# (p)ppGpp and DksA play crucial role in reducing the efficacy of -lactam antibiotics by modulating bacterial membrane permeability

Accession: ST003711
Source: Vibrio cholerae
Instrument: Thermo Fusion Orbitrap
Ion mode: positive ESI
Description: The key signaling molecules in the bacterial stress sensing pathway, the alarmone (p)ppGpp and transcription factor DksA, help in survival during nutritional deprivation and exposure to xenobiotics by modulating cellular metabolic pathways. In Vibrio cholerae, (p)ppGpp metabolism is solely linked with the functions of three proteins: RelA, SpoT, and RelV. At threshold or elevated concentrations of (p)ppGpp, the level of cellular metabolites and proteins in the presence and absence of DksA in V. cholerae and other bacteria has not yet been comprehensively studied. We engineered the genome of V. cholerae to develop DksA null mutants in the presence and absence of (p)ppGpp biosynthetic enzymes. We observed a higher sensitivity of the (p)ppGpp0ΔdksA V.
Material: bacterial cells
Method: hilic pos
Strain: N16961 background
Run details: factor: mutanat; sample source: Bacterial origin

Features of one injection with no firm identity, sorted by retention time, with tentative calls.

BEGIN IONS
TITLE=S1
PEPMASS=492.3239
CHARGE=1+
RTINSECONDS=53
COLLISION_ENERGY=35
475.2991 42 C28H44O4P+ (NH3 lost)
419.2363 64 C24H36O4P+ (C4H11N lost)
363.1735 100 C20H28O4P+
307.1106 64 C16H20O4P+
251.0478 74 C12H12O4P+
57.0703 10 C4H9+
END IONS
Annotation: [M+NH4]+ of C28H43O4P; best candidate, uncertain: bis(2,4-ditert-butylphenyl) hydrogen phosphate, CC(C)(C)c1ccc(OP(=O)(O)Oc2ccc(C(C)(C)C)cc2C(C)(C)C)c(C(C)(C)C)c1. Likely class: Organic phosphoric acids and derivatives. (p = 0.64).
Structure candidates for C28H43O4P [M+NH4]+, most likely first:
- bis(2,4-ditert-butylphenyl) hydrogen phosphate, CC(C)(C)c1ccc(OP(=O)(O)Oc2ccc(C(C)(C)C)cc2C(C)(C)C)c(C(C)(C)C)c1: 64%
- bis(2,6-ditert-butylphenyl) hydrogen phosphate, CC(C)(C)c1cccc(C(C)(C)C)c1OP(=O)(O)Oc1c(C(C)(C)C)cccc1C(C)(C)C: 4%
- bis(3,5-ditert-butylphenyl) hydrogen phosphate, CC(C)(C)c1cc(OP(=O)(O)Oc2cc(C(C)(C)C)cc(C(C)(C)C)c2)cc(C(C)(C)C)c1: 3%
- other: 29%

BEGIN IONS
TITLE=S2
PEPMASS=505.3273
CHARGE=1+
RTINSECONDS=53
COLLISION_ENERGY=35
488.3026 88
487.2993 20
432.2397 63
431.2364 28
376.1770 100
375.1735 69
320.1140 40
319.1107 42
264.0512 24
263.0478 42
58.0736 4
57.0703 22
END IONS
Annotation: Tentative composition C29H47NO4P+. What was isolated is the M+1 isotope of that ion.

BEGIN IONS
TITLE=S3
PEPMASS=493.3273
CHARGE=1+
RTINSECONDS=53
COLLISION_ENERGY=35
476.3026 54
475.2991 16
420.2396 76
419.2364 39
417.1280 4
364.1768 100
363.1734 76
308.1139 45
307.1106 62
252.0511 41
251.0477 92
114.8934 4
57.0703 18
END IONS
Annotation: Composition C28H47NO4P+; not identified further. What was isolated is the M+1 isotope of that ion.

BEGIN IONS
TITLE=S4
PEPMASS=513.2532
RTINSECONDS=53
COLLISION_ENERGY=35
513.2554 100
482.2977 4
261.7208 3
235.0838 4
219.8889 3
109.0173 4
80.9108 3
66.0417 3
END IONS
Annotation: Composition C28H43KO4P+; not identified further. Another ion of the same compound would help confirm this.

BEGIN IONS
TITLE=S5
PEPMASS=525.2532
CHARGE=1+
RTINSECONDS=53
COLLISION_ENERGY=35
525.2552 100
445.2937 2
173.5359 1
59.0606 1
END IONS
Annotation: Tentative composition C29H43KO4P+. Another ion of the same compound would help confirm this.

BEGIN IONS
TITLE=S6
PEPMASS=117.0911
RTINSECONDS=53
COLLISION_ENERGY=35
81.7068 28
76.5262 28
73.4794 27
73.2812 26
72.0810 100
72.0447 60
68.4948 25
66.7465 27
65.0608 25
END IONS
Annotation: Composition C6H13O2+; not identified further. Possibly formed in the source. Some main peaks are unassigned, so the spectrum may be mixed.

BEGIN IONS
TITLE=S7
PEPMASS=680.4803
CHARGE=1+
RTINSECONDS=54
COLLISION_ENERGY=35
663.4571 53 C42H64O4P+ (NH3 lost)
607.4457 15
607.3946 80 C38H56O4P+ (C4H11N lost)
551.4954 15
551.3305 40 C34H48O4P+
550.4937 11
529.2775 13
495.2682 100 C30H40O4P+
439.2047 73 C26H32O4P+
394.0985 9
383.1417 63 C22H24O4P+
327.0800 53 C18H16O4P+
113.8738 11
78.9557 10
END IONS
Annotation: [M+NH4]+ of C42H63O4P, probably Tris(2,4-di-tert-butylphenyl)phosphate, CC(C)(C)c1ccc(OP(=O)(Oc2ccc(C(C)(C)C)cc2C(C)(C)C)Oc2ccc(C(C)(C)C)cc2C(C)(C)C)c(C(C)(C)C)c1. Likely class: Organic phosphoric acids and derivatives. (p = 0.82).
Structure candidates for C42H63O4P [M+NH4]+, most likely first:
- Tris(2,4-di-tert-butylphenyl)phosphate, CC(C)(C)c1ccc(OP(=O)(Oc2ccc(C(C)(C)C)cc2C(C)(C)C)Oc2ccc(C(C)(C)C)cc2C(C)(C)C)c(C(C)(C)C)c1: 82%
- other: 18%

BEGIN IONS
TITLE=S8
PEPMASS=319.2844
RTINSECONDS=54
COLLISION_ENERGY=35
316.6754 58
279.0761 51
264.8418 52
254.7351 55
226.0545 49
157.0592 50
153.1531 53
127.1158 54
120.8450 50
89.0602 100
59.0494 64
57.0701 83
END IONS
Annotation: Tentative composition C18H39O4+. Some main peaks are unassigned, so the spectrum may be mixed.

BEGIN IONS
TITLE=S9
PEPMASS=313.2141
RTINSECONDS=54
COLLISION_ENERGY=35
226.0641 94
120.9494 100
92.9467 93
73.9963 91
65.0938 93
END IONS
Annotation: Composition C16H34KO3+; not identified further. Another ion of the same compound would help confirm this. Some main peaks are unassigned, so the spectrum may be mixed.

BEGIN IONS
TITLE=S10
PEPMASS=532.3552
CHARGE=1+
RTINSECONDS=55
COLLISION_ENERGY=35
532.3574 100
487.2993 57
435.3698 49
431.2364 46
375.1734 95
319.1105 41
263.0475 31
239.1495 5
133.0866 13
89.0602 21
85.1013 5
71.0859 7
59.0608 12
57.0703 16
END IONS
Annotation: Mass differences fit C2H7N to 487.2993. Formula: undetermined. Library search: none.

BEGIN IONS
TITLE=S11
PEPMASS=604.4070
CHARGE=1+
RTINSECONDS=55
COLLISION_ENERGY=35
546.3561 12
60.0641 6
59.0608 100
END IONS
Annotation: Formula: undetermined. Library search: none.

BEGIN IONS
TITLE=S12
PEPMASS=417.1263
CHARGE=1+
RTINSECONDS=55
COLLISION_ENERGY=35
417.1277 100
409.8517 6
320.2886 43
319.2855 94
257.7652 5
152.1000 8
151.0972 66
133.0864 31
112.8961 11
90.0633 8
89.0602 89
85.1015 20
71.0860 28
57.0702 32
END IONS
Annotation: Formula: undetermined. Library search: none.

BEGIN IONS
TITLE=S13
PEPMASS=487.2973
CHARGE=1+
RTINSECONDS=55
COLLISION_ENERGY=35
487.2989 8 C29H44O4P+ (precursor)
431.2363 41 C25H36O4P+ (C4H8 lost)
375.1735 100 C21H28O4P+
319.1106 43 C17H20O4P+
263.0478 45 C13H12O4P+
57.0703 18 C4H9+
END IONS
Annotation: [M+H]+ of C29H43O4P; best candidate, uncertain: CC(C)(C)c1cc2c(c(C(C)(C)C)c1)OP(=O)(O)Oc1c(cc(C(C)(C)C)cc1C(C)(C)C)C2. Likely class: Organic phosphoric acids and derivatives. (p = 0.54).
Structure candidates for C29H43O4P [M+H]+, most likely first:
- CC(C)(C)c1cc2c(c(C(C)(C)C)c1)OP(=O)(O)Oc1c(cc(C(C)(C)C)cc1C(C)(C)C)C2: 54%
- CC(C)(C)c1ccc2c(C(C)(C)C)c1Cc1c(C(C)(C)C)ccc(c1C(C)(C)C)OP(=O)(O)O2: 4%
- COP1(=O)Oc2c(cc(C(C)(C)C)cc2C(C)(C)C)-c2cc(C(C)(C)C)cc(C(C)(C)C)c2O1: 4%
- CC(C)(C)c1cc2c(c(C(C)(C)C)c1)Cc1c(cc(C(C)(C)C)cc1C(C)(C)C)OP(=O)(O)O2: 4%
- other: 34%

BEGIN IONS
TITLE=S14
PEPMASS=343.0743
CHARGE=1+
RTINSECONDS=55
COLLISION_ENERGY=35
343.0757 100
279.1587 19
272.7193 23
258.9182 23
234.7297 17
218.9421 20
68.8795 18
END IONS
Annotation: Reads as inorganic or metal-containing ion. (p = 0.65)

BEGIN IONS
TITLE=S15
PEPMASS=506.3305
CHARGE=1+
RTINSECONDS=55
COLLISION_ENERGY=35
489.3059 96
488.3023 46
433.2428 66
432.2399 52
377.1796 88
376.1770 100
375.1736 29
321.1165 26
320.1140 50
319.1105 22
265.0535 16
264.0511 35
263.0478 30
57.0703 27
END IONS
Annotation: Tentative composition C29H47NO4P+. What was isolated is the M+2 isotope of that ion.

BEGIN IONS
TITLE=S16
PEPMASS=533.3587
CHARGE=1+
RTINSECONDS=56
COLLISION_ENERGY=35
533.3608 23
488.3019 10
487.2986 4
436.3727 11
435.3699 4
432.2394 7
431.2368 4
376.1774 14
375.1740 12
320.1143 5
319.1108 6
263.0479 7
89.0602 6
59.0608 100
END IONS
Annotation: Mass differences fit C2H7N to 488.3019. Candidate ion formulas, none certain: C30H49N2O6+ (score 0.29, explains 59%). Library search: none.

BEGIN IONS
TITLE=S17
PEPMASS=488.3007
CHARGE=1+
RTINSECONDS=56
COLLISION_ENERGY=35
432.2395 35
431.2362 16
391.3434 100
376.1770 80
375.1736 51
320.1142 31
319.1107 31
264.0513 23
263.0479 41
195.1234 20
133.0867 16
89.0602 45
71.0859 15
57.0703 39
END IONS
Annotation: Composition C29H44O4P+; not identified further. What was isolated is the M+1 isotope of that ion. The spectrum may be mixed.

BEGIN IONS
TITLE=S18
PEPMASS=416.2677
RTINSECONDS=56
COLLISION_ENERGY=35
319.2855 100 C18H39O4+ (H3NO3S lost)
257.2485 6 C16H33O2+
236.0005 3
230.7550 3
186.0747 3
151.0971 51 C6H15O4+
133.0864 14 C6H13O3+
125.1317 3
111.9403 3
89.0602 71 C4H9O2+
85.1015 11 C6H13+
77.9143 4
71.0860 19 C5H11+
57.0703 24 C4H9+
END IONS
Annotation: Tentatively 2-[2-(2-dodecoxyethoxy)ethoxy]ethyl hydrogen sulfate, CCCCCCCCCCCCOCCOCCOCCOS(=O)(=O)O or a related isomer (C18H38O7S, [M+NH4]+). Likely class: Organic sulfuric acids and derivatives. (p = 0.67).
Structure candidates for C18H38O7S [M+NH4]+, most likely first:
- 2-[2-(2-dodecoxyethoxy)ethoxy]ethyl hydrogen sulfate, CCCCCCCCCCCCOCCOCCOCCOS(=O)(=O)O: 67%
- other: 33%

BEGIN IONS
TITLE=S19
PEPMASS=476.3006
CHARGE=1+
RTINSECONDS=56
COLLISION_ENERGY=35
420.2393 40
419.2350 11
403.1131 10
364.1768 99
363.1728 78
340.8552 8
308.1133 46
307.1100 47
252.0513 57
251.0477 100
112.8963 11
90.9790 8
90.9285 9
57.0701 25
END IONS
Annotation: [M+H]+ of C28H43O4P; best candidate, uncertain: bis(2,4-ditert-butylphenyl) hydrogen phosphate, CC(C)(C)c1ccc(OP(=O)(O)Oc2ccc(C(C)(C)C)cc2C(C)(C)C)c(C(C)(C)C)c1. Likely class: Organic phosphoric acids and derivatives. What was isolated is the M+1 isotope of that ion. (p = 0.54)

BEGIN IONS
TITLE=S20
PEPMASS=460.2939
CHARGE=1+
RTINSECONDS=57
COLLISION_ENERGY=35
363.3119 100 C20H43O5+ (H3NO3S lost)
257.2479 5 C16H33O2+
195.1235 20 C8H19O5+
177.1127 5 C8H17O4+
133.0864 15 C6H13O3+
89.0602 41 C4H9O2+
85.1017 9 C6H13+
71.0860 12 C5H11+
57.0703 11 C4H9+
END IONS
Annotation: Likely CCCCCCCCCCCCOCCOCCOCCOCCOS(=O)(=O)O or a close isomer (C20H42O8S, [M+NH4]+). Likely class: Organic sulfuric acids and derivatives. (p = 0.74).
Structure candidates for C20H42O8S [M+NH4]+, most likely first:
- CCCCCCCCCCCCOCCOCCOCCOCCOS(=O)(=O)O: 74%
- other: 26%

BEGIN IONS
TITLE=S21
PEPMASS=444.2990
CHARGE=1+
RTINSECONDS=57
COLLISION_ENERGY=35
347.3170 100 C20H43O4+ (H3NO3S lost)
256.8184 6
151.0971 50 C6H15O4+
133.0864 18 C6H13O3+
120.9209 7
109.9905 6
102.9082 6
89.0602 62 C4H9O2+
85.1016 9 C6H13+
71.0858 18 C5H11+
69.9333 5
59.0606 25
57.0701 21 C4H9+
END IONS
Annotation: Likely 2-[2-(2-tetradecoxyethoxy)ethoxy]ethyl hydrogen sulfate, CCCCCCCCCCCCCCOCCOCCOCCOS(=O)(=O)O or a close isomer (C20H42O7S, [M+NH4]+). Likely class: Organic sulfuric acids and derivatives. (p = 0.71).
Structure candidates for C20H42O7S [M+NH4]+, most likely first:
- 2-[2-(2-tetradecoxyethoxy)ethoxy]ethyl hydrogen sulfate, CCCCCCCCCCCCCCOCCOCCOCCOS(=O)(=O)O: 71%
- other: 29%

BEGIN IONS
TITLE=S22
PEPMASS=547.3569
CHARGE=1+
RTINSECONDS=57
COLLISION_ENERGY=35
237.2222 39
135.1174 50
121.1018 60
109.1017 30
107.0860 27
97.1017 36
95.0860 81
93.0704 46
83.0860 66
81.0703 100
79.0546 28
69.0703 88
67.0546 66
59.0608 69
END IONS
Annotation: Candidate ion formulas, none certain: C31H51N2O4S+ (score 0.65, explains 100%); C39H47O2+ (score 0.35, explains 94%). Assuming C31H51N2O4S+: peaks explained: 237.2222 C16H29O+, 135.1174 C10H15+, 121.1018 C9H13+, 109.1017 C8H13+, 107.0860 C8H11+, 97.1017 C7H13+, 95.0860 C7H11+, 93.0704 C7H9+, 83.0860 C6H11+, 81.0703 C6H9+, 79.0546 C6H7+, 69.0703 C5H9+, 67.0546 C5H7+, 59.0608 C2H7N2+. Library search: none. The spectrum may be mixed.

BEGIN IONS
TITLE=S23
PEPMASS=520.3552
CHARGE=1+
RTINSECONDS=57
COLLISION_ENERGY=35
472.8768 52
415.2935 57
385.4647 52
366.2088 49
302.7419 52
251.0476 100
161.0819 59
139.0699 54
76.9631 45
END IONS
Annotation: Tentative composition C30H51NO4P+. This scan alone may not settle the call.

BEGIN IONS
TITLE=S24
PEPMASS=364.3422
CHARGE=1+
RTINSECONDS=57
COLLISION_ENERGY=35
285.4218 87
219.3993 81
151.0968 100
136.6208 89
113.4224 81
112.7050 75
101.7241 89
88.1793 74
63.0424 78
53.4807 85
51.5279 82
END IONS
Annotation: Composition C20H46NO4+; not identified further. This scan alone may not settle the call. Some main peaks are unassigned, so the spectrum may be mixed.

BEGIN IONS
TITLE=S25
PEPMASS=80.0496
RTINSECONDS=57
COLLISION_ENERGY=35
80.0499 100 C5H6N+ (precursor)
74.5300 2
70.6698 2
53.0388 6 C4H5+ (HCN lost)
END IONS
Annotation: Composition C5H6N+; not identified further. This scan alone may not settle the call. (p = 0.98)

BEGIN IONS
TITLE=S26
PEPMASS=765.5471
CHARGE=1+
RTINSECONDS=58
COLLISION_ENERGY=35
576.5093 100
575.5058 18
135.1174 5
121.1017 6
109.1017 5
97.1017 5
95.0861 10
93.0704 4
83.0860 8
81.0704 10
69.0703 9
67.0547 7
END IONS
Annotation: Composition C40H79NO10P+; not identified further. What was isolated is the M+1 isotope of that ion.

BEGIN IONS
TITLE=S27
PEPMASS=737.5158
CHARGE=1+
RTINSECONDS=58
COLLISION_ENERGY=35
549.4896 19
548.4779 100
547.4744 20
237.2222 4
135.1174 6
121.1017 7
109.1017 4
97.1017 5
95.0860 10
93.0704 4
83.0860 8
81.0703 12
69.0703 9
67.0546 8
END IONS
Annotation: Composition C38H75NO10P+; not identified further. What was isolated is the M+1 isotope of that ion.

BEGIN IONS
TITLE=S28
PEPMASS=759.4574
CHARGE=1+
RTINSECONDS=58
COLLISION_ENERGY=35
759.4595 66 C38H73KO10P+ (precursor)
587.4452 4
549.4894 6 C35H65O4+
210.9776 100 C3H9KO6P+
END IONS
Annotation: Tentative composition C38H73KO10P+.

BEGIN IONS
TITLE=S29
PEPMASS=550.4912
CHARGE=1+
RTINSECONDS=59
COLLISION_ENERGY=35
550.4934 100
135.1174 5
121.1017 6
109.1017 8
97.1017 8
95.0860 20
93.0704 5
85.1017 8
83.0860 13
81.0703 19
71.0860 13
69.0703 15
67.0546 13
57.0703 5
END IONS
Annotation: Tentative composition C35H65O4+.
